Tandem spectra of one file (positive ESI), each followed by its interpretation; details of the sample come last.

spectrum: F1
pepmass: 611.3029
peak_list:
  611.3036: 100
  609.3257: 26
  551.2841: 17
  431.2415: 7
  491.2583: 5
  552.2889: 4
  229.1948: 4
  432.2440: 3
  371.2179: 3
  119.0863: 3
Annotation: Ion formula probably C29H48NaO12+. This scan alone may not settle the call. (p = 0.79). Observed at 6.0 min.
Peaks: 119.0863: C9H11+; 229.1948: C17H25+; 371.2179: C21H32NaO4+; 431.2415: C23H36NaO6+; 491.2583: C25H40NaO8+; 611.3036: precursor

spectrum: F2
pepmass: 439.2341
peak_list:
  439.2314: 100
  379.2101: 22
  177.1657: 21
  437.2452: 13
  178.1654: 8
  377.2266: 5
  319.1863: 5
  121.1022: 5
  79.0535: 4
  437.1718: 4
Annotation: Fragments with one fitting formula: 79.0535 C6H7+. No confident formula. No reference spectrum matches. Observed at 6.1 min.

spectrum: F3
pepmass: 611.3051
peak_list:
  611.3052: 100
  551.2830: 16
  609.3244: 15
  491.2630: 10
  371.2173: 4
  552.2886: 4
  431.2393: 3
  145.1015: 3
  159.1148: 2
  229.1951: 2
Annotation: Ion formula probably C29H48NaO12+. This scan alone may not settle the call. (p = 0.77). Observed at 6.1 min.
Peaks: 145.1015: C11H13+; 229.1951: C17H25+; 371.2173: C21H32NaO4+; 431.2393: C23H36NaO6+; 611.3052: precursor

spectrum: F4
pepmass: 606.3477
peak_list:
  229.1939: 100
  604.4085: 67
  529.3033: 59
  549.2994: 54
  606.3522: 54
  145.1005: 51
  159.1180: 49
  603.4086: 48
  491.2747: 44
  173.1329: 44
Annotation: Fragments with one fitting formula: 173.1329 C13H17+, 145.1005 C11H13+. No confident formula. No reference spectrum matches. Observed at 6.1 min.

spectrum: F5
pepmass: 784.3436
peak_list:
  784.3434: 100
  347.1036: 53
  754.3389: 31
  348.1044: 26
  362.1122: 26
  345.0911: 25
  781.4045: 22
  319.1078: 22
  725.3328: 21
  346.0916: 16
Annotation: No confident formula. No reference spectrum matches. Observed at 6.1 min.

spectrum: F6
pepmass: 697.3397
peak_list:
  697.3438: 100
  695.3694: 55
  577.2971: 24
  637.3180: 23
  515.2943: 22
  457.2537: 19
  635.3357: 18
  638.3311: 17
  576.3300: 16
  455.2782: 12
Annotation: Ion formula probably C33H54NaO14+. This scan alone may not settle the call. (p = 0.81). Observed at 6.1 min.
Peaks: 455.2782: C26H40NaO5+; 457.2537: C25H38NaO6+; 515.2943: C28H44NaO7+; 576.3300: C32H48O9+•; 635.3357: C32H52NaO11+ loss of CH2O3; 637.3180: C31H50NaO12+ loss of C2H4O2; 638.3311: C33H50O12+•; 697.3438: precursor

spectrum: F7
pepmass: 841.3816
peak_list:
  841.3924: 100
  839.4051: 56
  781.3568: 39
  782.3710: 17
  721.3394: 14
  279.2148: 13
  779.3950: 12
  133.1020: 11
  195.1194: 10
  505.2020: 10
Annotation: Ion formula probably C41H54N8NaO10+. This scan alone may not settle the call. (p = 0.64). Observed at 6.1 min.

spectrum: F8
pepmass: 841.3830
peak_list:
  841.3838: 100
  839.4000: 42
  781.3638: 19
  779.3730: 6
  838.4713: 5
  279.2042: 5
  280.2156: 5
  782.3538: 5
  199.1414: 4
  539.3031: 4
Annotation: Ion formula probably C41H54N8NaO10+. This scan alone may not settle the call. Observed at 6.1 min.

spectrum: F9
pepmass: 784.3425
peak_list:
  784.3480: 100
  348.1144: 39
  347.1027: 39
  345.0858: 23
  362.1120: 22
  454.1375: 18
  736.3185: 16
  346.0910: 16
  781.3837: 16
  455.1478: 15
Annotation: No confident formula. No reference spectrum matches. Observed at 6.1 min.

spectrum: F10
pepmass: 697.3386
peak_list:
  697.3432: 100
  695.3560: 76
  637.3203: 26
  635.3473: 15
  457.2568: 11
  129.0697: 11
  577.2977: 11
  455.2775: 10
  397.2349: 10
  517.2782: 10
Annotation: Ion formula probably C33H54NaO14+. This scan alone may not settle the call. Observed at 6.1 min.

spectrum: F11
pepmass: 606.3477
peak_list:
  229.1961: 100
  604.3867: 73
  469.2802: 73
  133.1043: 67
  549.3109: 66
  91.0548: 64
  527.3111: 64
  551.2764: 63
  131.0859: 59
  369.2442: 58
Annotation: Ion formula probably C29H52NO12+. Observed at 6.1 min.

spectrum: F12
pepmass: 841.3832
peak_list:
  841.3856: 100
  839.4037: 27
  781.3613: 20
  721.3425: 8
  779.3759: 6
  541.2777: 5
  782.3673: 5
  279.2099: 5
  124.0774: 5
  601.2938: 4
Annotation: Ion formula probably C41H54N8NaO10+. This scan alone may not settle the call. (p = 0.74). Observed at 6.1 min.
Peaks: 279.2099: C21H27+; 781.3613: C39H50N8NaO8+ loss of C2H4O2; 841.3856: precursor

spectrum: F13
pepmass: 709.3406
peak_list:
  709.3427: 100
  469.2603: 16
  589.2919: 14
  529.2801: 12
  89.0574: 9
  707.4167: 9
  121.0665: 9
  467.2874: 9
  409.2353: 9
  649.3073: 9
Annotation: Ion formula probably C34H54NaO14+. This scan alone may not settle the call. Observed at 6.1 min.

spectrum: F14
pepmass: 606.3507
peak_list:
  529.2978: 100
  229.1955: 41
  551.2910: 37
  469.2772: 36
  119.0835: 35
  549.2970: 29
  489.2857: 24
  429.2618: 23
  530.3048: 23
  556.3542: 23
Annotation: Ion formula probably C29H52NO12+. This scan alone may not settle the call. (p = 0.74). Observed at 6.1 min.
Peaks: 229.1955: C17H25+; 429.2618: C26H37O5+; 469.2772: C25H41O8+; 489.2857: C28H41O7+; 529.2978: C27H45O10+ loss of C2H7NO2; 530.3048: C27H46O10+•; 551.2910: C25H45NO12+•

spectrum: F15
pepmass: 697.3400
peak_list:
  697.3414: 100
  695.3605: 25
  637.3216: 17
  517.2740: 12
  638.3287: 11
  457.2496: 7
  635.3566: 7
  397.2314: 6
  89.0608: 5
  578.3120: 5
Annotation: Ion formula probably C33H54NaO14+. This scan alone may not settle the call. Observed at 6.1 min.

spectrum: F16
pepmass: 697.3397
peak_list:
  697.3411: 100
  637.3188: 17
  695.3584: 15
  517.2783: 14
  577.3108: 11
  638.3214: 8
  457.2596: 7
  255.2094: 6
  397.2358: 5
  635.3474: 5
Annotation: Ion formula probably C33H54NaO14+. This scan alone may not settle the call. Observed at 6.2 min.

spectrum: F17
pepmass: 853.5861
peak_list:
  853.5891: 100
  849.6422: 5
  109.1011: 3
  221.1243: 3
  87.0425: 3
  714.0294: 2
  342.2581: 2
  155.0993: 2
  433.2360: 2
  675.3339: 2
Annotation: Ion formula probably C42H86NaO15+. Another ion of the same compound would help confirm this. Observed at 6.2 min.

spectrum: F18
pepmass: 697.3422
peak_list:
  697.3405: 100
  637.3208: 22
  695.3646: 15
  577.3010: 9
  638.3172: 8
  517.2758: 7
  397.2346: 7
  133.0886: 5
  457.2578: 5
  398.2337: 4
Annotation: Ion formula probably C33H54NaO14+. This scan alone may not settle the call. (p = 0.76). Observed at 6.2 min.
Peaks: 397.2346: C23H34NaO4+; 457.2578: C25H38NaO6+; 517.2758: C27H42NaO8+; 577.3010: C31H45O10+; 697.3405: precursor

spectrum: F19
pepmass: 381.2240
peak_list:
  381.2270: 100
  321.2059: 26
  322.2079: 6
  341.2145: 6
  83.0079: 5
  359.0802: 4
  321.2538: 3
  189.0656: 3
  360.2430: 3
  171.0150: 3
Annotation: No confident formula. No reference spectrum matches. Observed at 6.2 min.

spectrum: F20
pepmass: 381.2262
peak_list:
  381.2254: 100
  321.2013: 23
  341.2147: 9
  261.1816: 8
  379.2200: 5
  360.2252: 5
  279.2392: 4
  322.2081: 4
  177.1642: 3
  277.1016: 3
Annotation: Ion formula probably C19H34NaO6+. This scan alone may not settle the call. Observed at 6.2 min.

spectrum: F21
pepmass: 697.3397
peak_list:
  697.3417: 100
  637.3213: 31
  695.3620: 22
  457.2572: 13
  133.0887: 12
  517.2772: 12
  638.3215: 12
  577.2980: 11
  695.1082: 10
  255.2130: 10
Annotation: Ion formula probably C33H54NaO14+. This scan alone may not settle the call. (p = 0.80). Observed at 6.2 min.
Peaks: 457.2572: C25H38NaO6+; 517.2772: C27H42NaO8+; 697.3417: precursor

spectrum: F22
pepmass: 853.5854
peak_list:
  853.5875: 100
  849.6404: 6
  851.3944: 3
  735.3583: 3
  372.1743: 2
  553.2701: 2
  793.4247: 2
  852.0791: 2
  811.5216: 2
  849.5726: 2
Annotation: Ion formula probably C42H86NaO15+. Another ion of the same compound would help confirm this. Observed at 6.2 min.

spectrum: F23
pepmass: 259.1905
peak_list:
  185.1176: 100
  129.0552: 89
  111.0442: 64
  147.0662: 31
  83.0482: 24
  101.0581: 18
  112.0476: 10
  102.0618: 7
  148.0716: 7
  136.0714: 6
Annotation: [M+H]+ of C14H26O4, probably dibutyladipate, CCCCOC(=O)CCCCC(=O)OCCCC. Class: Fatty Acyls. (p = 0.76). Observed at 6.2 min.
Ranked candidates for C14H26O4 [M+H]+: dibutyladipate, CCCCOC(=O)CCCCC(=O)OCCCC: 76%; Diisobutyl adipate, CC(C)COC(=O)CCCCC(=O)OCC(C)C: 6%; other: 18%
Peaks: 83.0482: C5H7O+; 111.0442: C6H7O2+; 129.0552: C6H9O3+; 185.1176: C10H17O3+ loss of C4H10O

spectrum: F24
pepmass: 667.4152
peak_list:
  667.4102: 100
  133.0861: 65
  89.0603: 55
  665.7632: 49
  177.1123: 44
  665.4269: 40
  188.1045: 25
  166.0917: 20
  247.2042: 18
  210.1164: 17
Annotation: Fragments with one fitting formula: 133.0861 C6H13O3+, 89.0603 C4H9O2+. Often a marker: 133.0861 (polyethylene glycol unit), 89.0603 (polyethylene glycol unit); isomers are possible. No confident formula. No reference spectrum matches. Observed at 6.2 min.

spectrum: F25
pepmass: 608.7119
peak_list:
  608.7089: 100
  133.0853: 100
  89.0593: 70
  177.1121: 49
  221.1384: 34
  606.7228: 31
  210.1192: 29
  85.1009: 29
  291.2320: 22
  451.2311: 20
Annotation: Fragments with one fitting formula: 89.0593 C4H9O2+, 85.1009 C6H13+. Often a marker: 89.0593 (polyethylene glycol unit); isomers are possible. No confident formula. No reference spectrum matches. Observed at 6.2 min.

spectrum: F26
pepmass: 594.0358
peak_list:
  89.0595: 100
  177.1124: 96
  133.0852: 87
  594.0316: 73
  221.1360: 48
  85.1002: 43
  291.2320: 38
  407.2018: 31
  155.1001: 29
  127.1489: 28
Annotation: Fragments with one fitting formula: 89.0595 C4H9O2+, 85.1002 C6H13+. Often a marker: 89.0595 (polyethylene glycol unit); isomers are possible. No confident formula. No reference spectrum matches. Observed at 6.2 min.

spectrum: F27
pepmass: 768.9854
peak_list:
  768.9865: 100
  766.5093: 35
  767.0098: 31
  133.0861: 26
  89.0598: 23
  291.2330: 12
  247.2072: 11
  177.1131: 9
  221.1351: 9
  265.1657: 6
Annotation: Fragments with one fitting formula: 133.0861 C6H13O3+, 89.0598 C4H9O2+. Often a marker: 133.0861 (polyethylene glycol unit), 89.0598 (polyethylene glycol unit); isomers are possible. No confident formula. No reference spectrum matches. Observed at 6.3 min.

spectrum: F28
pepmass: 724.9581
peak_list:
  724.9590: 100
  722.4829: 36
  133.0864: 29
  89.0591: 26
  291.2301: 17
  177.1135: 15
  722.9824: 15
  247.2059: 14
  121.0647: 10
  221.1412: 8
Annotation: Fragments with one fitting formula: 133.0864 C6H13O3+, 89.0591 C4H9O2+. Often a marker: 133.0864 (polyethylene glycol unit), 89.0591 (polyethylene glycol unit); isomers are possible. No confident formula. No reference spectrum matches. Observed at 6.3 min.

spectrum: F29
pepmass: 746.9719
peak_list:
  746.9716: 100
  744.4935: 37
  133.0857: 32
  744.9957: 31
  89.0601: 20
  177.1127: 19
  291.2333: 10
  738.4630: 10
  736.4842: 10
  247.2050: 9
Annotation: Fragments with one fitting formula: 89.0601 C4H9O2+. Often a marker: 89.0601 (polyethylene glycol unit); isomers are possible. No confident formula. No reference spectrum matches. Observed at 6.3 min.

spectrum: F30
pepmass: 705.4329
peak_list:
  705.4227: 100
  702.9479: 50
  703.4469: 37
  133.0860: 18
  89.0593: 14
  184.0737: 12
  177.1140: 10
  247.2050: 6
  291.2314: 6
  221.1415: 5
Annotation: Fragments with one fitting formula: 133.0860 C6H13O3+, 89.0593 C4H9O2+. Often a marker: 133.0860 (polyethylene glycol unit), 89.0593 (polyethylene glycol unit); isomers are possible. No confident formula. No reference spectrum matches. Observed at 6.3 min.

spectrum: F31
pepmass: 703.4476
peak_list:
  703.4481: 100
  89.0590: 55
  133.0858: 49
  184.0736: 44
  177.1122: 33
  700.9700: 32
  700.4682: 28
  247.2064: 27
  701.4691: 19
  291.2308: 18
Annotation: Fragments with one fitting formula: 89.0590 C4H9O2+. Often a marker: 89.0590 (polyethylene glycol unit); isomers are possible. No confident formula. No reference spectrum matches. Observed at 6.3 min.

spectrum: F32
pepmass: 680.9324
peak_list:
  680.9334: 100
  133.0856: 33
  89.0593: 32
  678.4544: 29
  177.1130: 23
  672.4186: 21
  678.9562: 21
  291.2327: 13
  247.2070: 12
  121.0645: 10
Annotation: Fragments with one fitting formula: 89.0593 C4H9O2+. Often a marker: 89.0593 (polyethylene glycol unit); isomers are possible. No confident formula. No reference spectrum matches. Observed at 6.3 min.

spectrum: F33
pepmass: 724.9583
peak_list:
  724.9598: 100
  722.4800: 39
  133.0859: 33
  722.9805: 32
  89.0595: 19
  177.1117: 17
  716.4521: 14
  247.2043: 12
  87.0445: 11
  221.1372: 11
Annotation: Fragments with one fitting formula: 133.0859 C6H13O3+, 89.0595 C4H9O2+, 87.0445 C4H7O2+. Often a marker: 133.0859 (polyethylene glycol unit), 89.0595 (polyethylene glycol unit); isomers are possible. No confident formula. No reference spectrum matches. Observed at 6.3 min.

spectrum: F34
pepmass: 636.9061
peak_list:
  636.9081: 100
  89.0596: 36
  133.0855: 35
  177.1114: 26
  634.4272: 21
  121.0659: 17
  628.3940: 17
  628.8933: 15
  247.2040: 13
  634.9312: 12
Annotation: Fragments with one fitting formula: 89.0596 C4H9O2+. Often a marker: 89.0596 (polyethylene glycol unit); isomers are possible. No confident formula. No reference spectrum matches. Observed at 6.3 min.

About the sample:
Source: Homo sapiens
Mass spectrometer: maXis
Study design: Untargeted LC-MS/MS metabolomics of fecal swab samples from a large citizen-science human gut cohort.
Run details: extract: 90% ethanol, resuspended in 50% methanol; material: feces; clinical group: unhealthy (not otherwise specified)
Project: AmericanGut3K dataset
